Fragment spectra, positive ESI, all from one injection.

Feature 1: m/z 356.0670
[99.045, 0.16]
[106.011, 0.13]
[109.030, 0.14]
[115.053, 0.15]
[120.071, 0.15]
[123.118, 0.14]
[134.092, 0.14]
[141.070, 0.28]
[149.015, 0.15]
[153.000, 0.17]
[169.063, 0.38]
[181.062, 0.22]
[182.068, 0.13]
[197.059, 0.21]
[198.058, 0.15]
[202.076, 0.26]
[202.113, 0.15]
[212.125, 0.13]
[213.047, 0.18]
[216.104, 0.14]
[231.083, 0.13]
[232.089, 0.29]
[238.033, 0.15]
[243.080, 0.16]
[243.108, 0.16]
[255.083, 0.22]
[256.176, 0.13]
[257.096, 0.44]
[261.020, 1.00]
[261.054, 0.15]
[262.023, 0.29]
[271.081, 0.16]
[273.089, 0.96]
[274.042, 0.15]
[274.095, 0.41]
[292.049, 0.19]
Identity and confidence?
Tentative formulas, best first: C15H13F3N3O2S+, score 0.89. If right, neutral C15H12F3N3O2S, [M+H]+. Assuming C15H13F3N3O2S+: main product ions: 231.083 C14H12FO2+, 202.076 C11H9FN3+, 198.058 C9H12NO2S+, 197.059 C13H9O2+, 153.000 C7H5O2S+, 106.011 C3H2F2NO+, 99.045 C5H7O2+. It comes off at 222 s.

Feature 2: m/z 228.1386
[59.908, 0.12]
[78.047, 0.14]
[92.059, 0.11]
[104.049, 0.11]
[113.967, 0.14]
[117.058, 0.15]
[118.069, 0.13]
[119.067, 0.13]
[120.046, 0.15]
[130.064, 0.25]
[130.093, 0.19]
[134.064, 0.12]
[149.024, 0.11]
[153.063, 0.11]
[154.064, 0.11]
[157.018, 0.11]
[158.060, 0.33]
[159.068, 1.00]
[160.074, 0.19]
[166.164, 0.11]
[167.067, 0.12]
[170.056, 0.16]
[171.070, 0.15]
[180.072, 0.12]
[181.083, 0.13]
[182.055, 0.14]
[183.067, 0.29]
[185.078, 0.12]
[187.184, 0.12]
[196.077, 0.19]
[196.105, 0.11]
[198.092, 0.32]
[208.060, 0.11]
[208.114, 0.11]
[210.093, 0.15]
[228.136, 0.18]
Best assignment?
Ion formula C15H18NO+; adduct and structure open. Much of the strong signal is not assigned to this ion. It comes off at 279 s.

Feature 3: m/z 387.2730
[106.060, 0.05]
[146.100, 0.05]
[171.063, 0.05] <C7H8N4Na+>
[174.859, 0.05]
[178.119, 0.42] <C9H17NNaO+>
[179.124, 0.05]
[196.132, 0.05] <C9H19NNaO2+>
[197.069, 0.05]
[199.089, 0.04]
[204.094, 0.05]
[205.132, 1.00] <C10H18N2NaO+>
[205.185, 0.05]
[206.137, 0.09]
[211.084, 0.06]
[212.086, 0.06]
[222.996, 0.07]
[223.087, 0.12]
[223.156, 0.07] <C11H19N4O+>
[224.085, 0.13]
[225.094, 0.05]
[228.032, 0.06]
[231.131, 0.05]
[233.042, 0.09]
[245.148, 0.05]
[246.127, 0.04]
[266.107, 0.05]
[276.975, 0.05]
[293.161, 0.06]
[293.989, 0.04]
[295.070, 0.05]
[297.064, 0.05]
[313.199, 0.06] <C16H26N4NaO+>
[339.106, 0.06]
[367.131, 0.06]
[368.171, 0.05]
[371.175, 0.05]
Identity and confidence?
Ion formula C20H36N4NaO2+; adduct and structure open. This scan alone may not settle the call. It comes off at 241 s.

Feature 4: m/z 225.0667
[104.053, 0.13]
[106.031, 0.07]
[110.940, 0.11]
[117.058, 0.08]
[120.042, 0.09]
[121.027, 0.06] <C7H5O2+>
[126.040, 0.10]
[138.995, 0.07]
[146.095, 0.06]
[150.035, 0.10]
[152.052, 0.11]
[153.044, 0.11]
[154.062, 0.11]
[155.058, 0.08]
[155.108, 0.06]
[178.030, 0.17]
[179.060, 1.00] <C12H7N2+>
[180.067, 0.09]
[181.069, 0.11]
[192.111, 0.07]
[207.053, 0.11]
[207.077, 0.09]
[208.059, 0.09]
[209.087, 0.07]
Best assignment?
Likely phenazine-1-carboxylic acid, O=C(O)c1cccc2nc3ccccc3nc12 (C13H8N2O2, [M+H]+). It comes off at 268 s.
Ranked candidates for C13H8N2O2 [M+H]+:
84% phenazine-1-carboxylic acid, O=C(O)c1cccc2nc3ccccc3nc12
3% phenazine-2-carboxylic acid, O=C(O)c1ccc2nc3ccccc3nc2c1
13% something else

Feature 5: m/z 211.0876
[80.942, 0.07]
[105.036, 0.08]
[110.060, 0.10]
[118.041, 0.09]
[118.056, 0.08]
[131.029, 0.05]
[131.052, 0.06]
[140.049, 0.07] <C10H6N+>
[141.060, 0.06]
[142.053, 0.06]
[143.055, 0.03]
[144.062, 0.08]
[154.066, 0.07] <C11H8N+>
[167.059, 0.08]
[167.994, 0.05]
[168.069, 1.00]
[169.072, 0.27]
[169.805, 0.03]
[170.860, 0.09]
[181.078, 0.14]
[182.080, 0.10]
[183.093, 0.15] <C12H11N2+>
[183.118, 0.07]
[184.097, 0.05]
[185.104, 0.05]
[192.070, 0.08]
[193.071, 0.09]
[196.064, 0.37]
[197.069, 0.16]
[198.921, 0.04]
[211.086, 0.13] <precursor>
Annotation?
Likely formula C13H10N2O ([M+H]+, ion C13H11N2O+). This scan alone may not settle the call. It comes off at 156 s.
Ranked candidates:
18% Pyocyanin, C[n+]1c2ccccc2nc2c([O-])cccc21 as [M+H]+
8% 1-Methoxyphenazine, COc1cccc2nc3ccccc3nc12 as [M+H]+
5% C[n+]1c2ccccc2nc2cc(O)ccc21 as [M]+
69% something else

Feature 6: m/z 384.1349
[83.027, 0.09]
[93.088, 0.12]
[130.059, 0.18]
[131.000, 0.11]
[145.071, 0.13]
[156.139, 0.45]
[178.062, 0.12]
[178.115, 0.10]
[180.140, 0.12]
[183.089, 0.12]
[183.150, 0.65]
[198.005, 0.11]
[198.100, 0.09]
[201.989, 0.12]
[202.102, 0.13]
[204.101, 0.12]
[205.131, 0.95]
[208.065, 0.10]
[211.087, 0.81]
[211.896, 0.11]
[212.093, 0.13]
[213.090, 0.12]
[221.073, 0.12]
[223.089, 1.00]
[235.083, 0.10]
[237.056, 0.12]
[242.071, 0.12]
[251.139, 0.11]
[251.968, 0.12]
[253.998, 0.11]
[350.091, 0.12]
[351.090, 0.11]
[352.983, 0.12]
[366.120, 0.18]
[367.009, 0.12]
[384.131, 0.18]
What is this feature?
No annotation. It comes off at 242 s.

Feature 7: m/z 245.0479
[89.039, 0.13] <C7H5+>
[104.053, 0.06]
[105.033, 0.04] <C7H5O+>
[106.037, 0.04]
[109.918, 0.05]
[116.049, 0.27] <C8H6N+>
[117.039, 0.03]
[117.061, 0.03]
[120.045, 0.04] <C7H6NO+>
[126.051, 0.07]
[127.055, 0.05] <C10H7+>
[129.073, 0.03]
[144.048, 0.06]
[152.048, 0.04]
[153.065, 0.03]
[154.067, 0.40]
[155.073, 0.04]
[162.054, 0.04]
[164.049, 0.05]
[168.060, 0.05]
[170.060, 0.12] <C11H8NO+>
[179.055, 0.04]
[181.076, 0.10] <C12H9N2+>
[182.060, 0.07] <C12H8NO+>
[182.080, 0.12]
[183.067, 0.20]
[184.073, 0.06]
[192.064, 0.09]
[196.076, 0.05] <C13H10NO+>
[209.071, 0.23] <C13H9N2O+>
[209.102, 0.03]
[209.835, 0.04]
[210.079, 1.00]
[211.083, 0.15]
[218.228, 0.04]
[245.049, 0.45] <precursor>
What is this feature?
Likely formula C13H9ClN2O ([M+H]+, ion C13H10ClN2O+). It comes off at 261 s.

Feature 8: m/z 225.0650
[62.045, 0.17]
[95.979, 0.25]
[102.031, 0.14]
[107.084, 0.10]
[152.049, 0.20] <C11H6N+>
[153.040, 0.13]
[154.050, 0.14]
[170.064, 0.12]
[171.055, 0.12] <C10H7N2O+>
[172.068, 0.14]
[177.042, 0.05]
[179.061, 1.00] <C12H7N2+>
[179.090, 0.14]
[180.057, 0.09]
[207.056, 0.11] <C13H7N2O+>
Annotation?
Likely phenazine-1-carboxylic acid, O=C(O)c1cccc2nc3ccccc3nc12 (C13H8N2O2, [M+H]+). It comes off at 136 s.
Ranked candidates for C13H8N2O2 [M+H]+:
84% phenazine-1-carboxylic acid, O=C(O)c1cccc2nc3ccccc3nc12
4% benzo[c]cinnoline-4-carboxylic acid, O=C(O)c1cccc2c1nnc1ccccc12
12% something else

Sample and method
Source given for the study: Homo sapiens
Instrument: maXis
Preparation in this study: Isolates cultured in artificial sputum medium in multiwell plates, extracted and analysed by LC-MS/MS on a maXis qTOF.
Run details: medium: artificial sputum medium; material: culture
Dataset: CF Strains ASM Media
Tags: Cystic Fibrosis, isolates, pathogen
